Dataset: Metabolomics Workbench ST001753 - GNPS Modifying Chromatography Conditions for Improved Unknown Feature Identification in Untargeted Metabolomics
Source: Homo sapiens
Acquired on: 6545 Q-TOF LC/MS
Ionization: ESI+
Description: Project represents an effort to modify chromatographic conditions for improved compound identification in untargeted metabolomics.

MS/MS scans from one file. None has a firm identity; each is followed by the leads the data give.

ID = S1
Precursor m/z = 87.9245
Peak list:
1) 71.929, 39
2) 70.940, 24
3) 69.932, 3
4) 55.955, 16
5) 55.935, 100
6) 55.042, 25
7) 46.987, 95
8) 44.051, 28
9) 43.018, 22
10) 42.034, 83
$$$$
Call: Reads as inorganic or metal-containing ion. Estimated probability 0.80.

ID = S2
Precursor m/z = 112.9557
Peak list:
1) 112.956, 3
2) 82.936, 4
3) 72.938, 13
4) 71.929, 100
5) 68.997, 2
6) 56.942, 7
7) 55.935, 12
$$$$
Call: Reads as inorganic or metal-containing ion. Estimated probability 0.80.

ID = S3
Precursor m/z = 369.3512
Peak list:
1) 369.350, 100 [C27H45+ precursor]
2) 289.288, 16 [C21H37+]
3) 247.237, 19
4) 243.209, 15 [C18H27+]
5) 203.178, 16 [C15H23+]
6) 201.163, 14 [C15H21+]
7) 187.149, 21
8) 175.148, 17 [C13H19+]
9) 163.143, 17
10) 161.131, 66
11) 149.131, 41
12) 147.116, 62 [C11H15+]
13) 135.115, 15
14) 133.101, 27 [C10H13+]
15) 123.117, 19 [C9H15+]
16) 121.099, 19
17) 119.085, 16 [C9H11+]
18) 109.100, 44 [C8H13+]
19) 97.100, 28 [C7H13+]
20) 81.069, 19 [C6H9+]
21) 69.071, 20
22) 57.070, 17 [C4H9+]
$$$$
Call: Ion formula C27H45+; adduct and structure open. Likely class: Steroids and steroid derivatives. Estimated probability 0.98.

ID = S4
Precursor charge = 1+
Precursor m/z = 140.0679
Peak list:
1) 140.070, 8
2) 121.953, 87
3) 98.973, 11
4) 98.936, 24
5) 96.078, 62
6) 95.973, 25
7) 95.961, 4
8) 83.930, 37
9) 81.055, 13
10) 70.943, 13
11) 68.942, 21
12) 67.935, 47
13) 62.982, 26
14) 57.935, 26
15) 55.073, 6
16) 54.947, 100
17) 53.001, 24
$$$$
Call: Tentative composition C5H11NNaO2+. The call may need more than this one scan. Some main peaks are unassigned, so the spectrum may be mixed.

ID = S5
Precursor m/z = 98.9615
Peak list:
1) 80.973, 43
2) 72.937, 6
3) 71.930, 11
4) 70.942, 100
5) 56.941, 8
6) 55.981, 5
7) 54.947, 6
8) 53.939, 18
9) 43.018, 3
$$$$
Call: Reads as inorganic or metal-containing ion. Estimated probability 0.80.

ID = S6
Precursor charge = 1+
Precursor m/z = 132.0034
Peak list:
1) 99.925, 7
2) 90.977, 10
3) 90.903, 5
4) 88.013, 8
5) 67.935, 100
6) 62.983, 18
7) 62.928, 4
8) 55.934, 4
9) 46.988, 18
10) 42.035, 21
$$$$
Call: Reads as inorganic or metal-containing ion. Estimated probability 0.80.

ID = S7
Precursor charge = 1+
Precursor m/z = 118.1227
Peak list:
1) 118.122, 20 [C6H16NO+ precursor]
2) 100.112, 27 [C6H14N+]
3) 89.940, 4
4) 74.097, 7 [C4H12N+]
5) 73.989, 3
6) 72.937, 33
7) 72.081, 35 [C4H10N+]
8) 71.929, 9
9) 68.941, 3
10) 67.935, 6
11) 61.999, 3
12) 60.985, 2
13) 59.930, 3
14) 59.073, 100
15) 58.065, 63 [C3H8N+]
16) 55.935, 4
17) 55.055, 6
18) 46.065, 6 [C2H8N+]
19) 45.034, 11 [C2H5O+]
20) 44.050, 42 [C2H6N+]
$$$$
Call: [M+H]+ of C6H15NO, probably N,N-Diethylethanolamine, CCN(CC)CCO. Likely class: Organonitrogen compounds. Estimated probability 0.83.
Ranked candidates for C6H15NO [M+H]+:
- N,N-Diethylethanolamine, CCN(CC)CCO 83%
- something else 17%

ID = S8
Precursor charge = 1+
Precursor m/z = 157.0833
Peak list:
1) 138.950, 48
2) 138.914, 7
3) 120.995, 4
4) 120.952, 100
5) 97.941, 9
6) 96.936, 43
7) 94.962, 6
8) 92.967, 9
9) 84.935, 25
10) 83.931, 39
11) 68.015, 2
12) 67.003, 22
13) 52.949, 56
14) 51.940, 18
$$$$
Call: Reads as inorganic or metal-containing ion. Estimated probability 0.80.

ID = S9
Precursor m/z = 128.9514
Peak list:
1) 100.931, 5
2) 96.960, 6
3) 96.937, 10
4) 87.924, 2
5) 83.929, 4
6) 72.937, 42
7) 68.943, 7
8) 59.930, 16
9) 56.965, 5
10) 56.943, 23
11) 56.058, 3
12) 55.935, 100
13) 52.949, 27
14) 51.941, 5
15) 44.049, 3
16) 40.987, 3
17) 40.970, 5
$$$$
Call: Reads as inorganic or metal-containing ion. Estimated probability 0.80.

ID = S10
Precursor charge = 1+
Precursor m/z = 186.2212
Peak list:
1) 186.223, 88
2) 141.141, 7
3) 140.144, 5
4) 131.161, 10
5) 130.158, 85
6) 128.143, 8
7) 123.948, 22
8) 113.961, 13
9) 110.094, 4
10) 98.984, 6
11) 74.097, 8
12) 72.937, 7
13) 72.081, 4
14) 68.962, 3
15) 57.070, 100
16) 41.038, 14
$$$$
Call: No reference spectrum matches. Formula: undetermined. Mass differences fit C4H8 to 130.158. Fragments with one fitting formula: 128.143 C8H18N+, 57.070 C4H9+.

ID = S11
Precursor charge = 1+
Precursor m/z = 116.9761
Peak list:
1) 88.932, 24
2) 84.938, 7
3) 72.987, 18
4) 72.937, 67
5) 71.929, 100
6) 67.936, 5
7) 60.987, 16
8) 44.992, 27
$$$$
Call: Reads as inorganic or metal-containing ion. Estimated probability 0.80.

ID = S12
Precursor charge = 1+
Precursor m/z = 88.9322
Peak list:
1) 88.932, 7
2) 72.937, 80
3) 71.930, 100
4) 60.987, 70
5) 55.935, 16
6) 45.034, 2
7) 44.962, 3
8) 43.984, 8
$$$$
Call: Reads as inorganic or metal-containing ion. Estimated probability 0.80.

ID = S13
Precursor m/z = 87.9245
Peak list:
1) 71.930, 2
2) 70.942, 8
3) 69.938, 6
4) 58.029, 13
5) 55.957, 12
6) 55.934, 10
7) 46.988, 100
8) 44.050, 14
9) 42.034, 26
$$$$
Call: Reads as inorganic or metal-containing ion. Estimated probability 0.80.

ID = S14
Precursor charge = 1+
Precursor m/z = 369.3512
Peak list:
1) 369.352, 100 [C27H45+ precursor]
2) 259.238, 19
3) 247.242, 23 [C18H31+]
4) 245.225, 11 [C18H29+]
5) 219.209, 17 [C16H27+]
6) 215.177, 21
7) 203.179, 14 [C15H23+]
8) 187.144, 13
9) 175.148, 18 [C13H19+]
10) 161.132, 22 [C12H17+]
11) 149.130, 19
12) 147.117, 84 [C11H15+]
13) 135.117, 38 [C10H15+]
14) 133.101, 17 [C10H13+]
15) 123.118, 12
16) 123.040, 16
17) 119.086, 12 [C9H11+]
18) 109.102, 36 [C8H13+]
19) 105.068, 12
20) 95.084, 33
21) 84.960, 13
22) 55.054, 13 [C4H7+]
$$$$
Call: Tentatively 5-beta-cholestan-3-beta,6-beta-diol, CC(C)CCCC(C)C1CCC2C3CC(O)C4CC(O)CCC4(C)C3CCC12C or a related isomer (C27H48O2, [M+H-2H2O]+). Likely class: Steroids and steroid derivatives. Estimated probability 0.64.
Ranked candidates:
- Cholesterol, CC(C)CCCC(C)C1CCC2C3CC=C4CC(O)CCC4(C)C3CCC12C as [M+H-H2O]+ 30%
- 5-beta-cholestan-3-beta,6-beta-diol, CC(C)CCCC(C)C1CCC2C3CC(O)C4CC(O)CCC4(C)C3CCC12C as [M+H-2H2O]+ 5%
- something else 65%

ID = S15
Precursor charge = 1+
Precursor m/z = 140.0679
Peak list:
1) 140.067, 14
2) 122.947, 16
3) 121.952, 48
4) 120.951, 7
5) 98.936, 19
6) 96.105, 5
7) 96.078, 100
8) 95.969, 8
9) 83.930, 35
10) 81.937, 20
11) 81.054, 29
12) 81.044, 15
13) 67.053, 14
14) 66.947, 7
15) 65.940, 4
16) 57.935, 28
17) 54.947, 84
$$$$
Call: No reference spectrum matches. Formula: undetermined. Mass differences fit CO2 to 96.078. Fragments with one fitting formula: 81.044 C4H5N2+.

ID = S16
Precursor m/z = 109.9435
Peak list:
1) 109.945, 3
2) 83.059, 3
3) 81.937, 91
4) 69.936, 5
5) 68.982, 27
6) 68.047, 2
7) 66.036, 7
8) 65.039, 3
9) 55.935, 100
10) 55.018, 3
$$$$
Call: Reads as inorganic or metal-containing ion. Estimated probability 0.80.

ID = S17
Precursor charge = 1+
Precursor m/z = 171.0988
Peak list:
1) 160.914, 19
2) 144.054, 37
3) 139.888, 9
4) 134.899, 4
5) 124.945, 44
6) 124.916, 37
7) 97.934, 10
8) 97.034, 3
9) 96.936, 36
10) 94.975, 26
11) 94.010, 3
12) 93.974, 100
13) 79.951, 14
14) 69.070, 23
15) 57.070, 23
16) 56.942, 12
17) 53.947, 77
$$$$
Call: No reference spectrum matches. Formula: undetermined. Fragments with one fitting formula: 57.070 C4H9+.

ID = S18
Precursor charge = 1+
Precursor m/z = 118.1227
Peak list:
1) 118.121, 14 [C6H16NO+ precursor]
2) 100.112, 17 [C6H14N+]
3) 89.940, 4
4) 85.937, 3
5) 74.096, 18 [C4H12N+]
6) 73.937, 7
7) 72.937, 34
8) 72.081, 32 [C4H10N+]
9) 71.929, 9
10) 67.935, 10
11) 62.982, 3
12) 59.073, 100
13) 58.065, 63 [C3H8N+]
14) 55.935, 4
15) 53.940, 2
16) 46.065, 4 [C2H8N+]
17) 45.034, 20 [C2H5O+]
18) 44.993, 3
19) 44.050, 42 [C2H6N+]
$$$$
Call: [M+H]+ of C6H15NO, probably N,N-Diethylethanolamine, CCN(CC)CCO. Likely class: Organonitrogen compounds. Estimated probability 0.84.
Ranked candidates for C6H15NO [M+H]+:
- N,N-Diethylethanolamine, CCN(CC)CCO 84%
- something else 16%

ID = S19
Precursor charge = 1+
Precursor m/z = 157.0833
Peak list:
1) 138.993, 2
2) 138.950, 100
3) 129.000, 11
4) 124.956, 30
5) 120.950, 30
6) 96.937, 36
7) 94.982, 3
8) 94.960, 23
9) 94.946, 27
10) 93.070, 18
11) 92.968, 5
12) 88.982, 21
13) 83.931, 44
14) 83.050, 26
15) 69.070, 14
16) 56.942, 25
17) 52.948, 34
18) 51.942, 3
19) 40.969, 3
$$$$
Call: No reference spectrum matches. Formula: undetermined.

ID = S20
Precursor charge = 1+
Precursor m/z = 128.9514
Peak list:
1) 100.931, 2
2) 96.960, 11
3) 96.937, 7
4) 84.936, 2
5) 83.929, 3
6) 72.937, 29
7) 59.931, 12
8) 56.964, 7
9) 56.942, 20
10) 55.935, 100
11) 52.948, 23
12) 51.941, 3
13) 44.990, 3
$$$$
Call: Reads as inorganic or metal-containing ion. Estimated probability 0.80.

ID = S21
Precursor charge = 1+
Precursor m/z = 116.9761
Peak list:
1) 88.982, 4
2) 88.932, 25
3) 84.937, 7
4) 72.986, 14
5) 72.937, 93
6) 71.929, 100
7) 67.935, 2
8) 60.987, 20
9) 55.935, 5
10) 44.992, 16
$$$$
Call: Reads as inorganic or metal-containing ion. Estimated probability 0.80.

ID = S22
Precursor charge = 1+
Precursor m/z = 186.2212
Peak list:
1) 186.220, 100 [C12H28N+ precursor]
2) 130.159, 93 [C8H20N+]
3) 128.146, 2
4) 126.037, 16
5) 122.893, 12
6) 114.918, 16
7) 112.955, 7
8) 97.968, 17
9) 85.939, 16
10) 74.096, 13 [C4H12N+]
11) 72.937, 10
12) 57.070, 22 [C4H9+]
13) 55.935, 17
14) 51.940, 6
15) 41.038, 13 [C3H5+]
$$$$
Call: Tentative composition C12H28N+. The call may need more than this one scan. Estimated probability 0.74.
